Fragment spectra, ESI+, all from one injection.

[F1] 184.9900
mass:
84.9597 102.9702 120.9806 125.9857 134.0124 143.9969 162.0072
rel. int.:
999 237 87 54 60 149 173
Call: Reads as inorganic or metal-containing ion. Elutes at 14 s.

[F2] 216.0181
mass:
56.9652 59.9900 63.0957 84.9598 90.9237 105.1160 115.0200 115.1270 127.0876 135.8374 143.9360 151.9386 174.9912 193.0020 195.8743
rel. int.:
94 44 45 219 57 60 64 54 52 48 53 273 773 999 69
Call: Reads as metal adduct ion. Elutes at 22 s.

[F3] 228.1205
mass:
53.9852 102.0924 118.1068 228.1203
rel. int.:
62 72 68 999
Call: The ion is C9H19NNaO4+. This ion alone may not settle the call. Elutes at 32 s.

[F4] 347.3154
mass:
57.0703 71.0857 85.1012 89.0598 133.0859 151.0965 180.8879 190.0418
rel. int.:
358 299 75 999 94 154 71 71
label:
[C4H9+] [C5H11+] [C6H13+] - - [C6H15O4+] - -
Call: Likely 2-[2-(2-tetradecoxyethoxy)ethoxy]ethanol, CCCCCCCCCCCCCCOCCOCCOCCO or a close isomer (C20H42O4, [M+H]+). Elutes at 477 s.
Chance of each structure for C20H42O4 [M+H]+: 2-[2-(2-tetradecoxyethoxy)ethoxy]ethanol, CCCCCCCCCCCCCCOCCOCCOCCO (71%) | other (29%)

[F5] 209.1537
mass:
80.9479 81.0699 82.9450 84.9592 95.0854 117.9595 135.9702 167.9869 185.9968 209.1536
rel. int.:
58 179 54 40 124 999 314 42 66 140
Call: The ion is C13H21O2+. This scan alone may not settle the call. Some main peaks are unassigned, so the spectrum may be mixed. Elutes at 491 s.

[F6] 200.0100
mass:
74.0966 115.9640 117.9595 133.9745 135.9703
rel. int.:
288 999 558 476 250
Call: Reads as inorganic or metal-containing ion. Elutes at 662 s.

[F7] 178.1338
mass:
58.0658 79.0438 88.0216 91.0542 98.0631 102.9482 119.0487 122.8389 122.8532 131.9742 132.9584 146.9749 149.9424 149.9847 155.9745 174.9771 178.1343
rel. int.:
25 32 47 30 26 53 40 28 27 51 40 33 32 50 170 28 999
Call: Best ion formula, uncertain: C10H16N3+. This spectrum alone may not be enough to confirm it. Elutes at 749 s.

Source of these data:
MS platform: Q Exactive
Run details: method: C18 positive mode Q Exactive; run type: blank
Data set: ONR Primary - Human-Plasma
Tags: GNPS, metabolomics, sleep, humans
Accession: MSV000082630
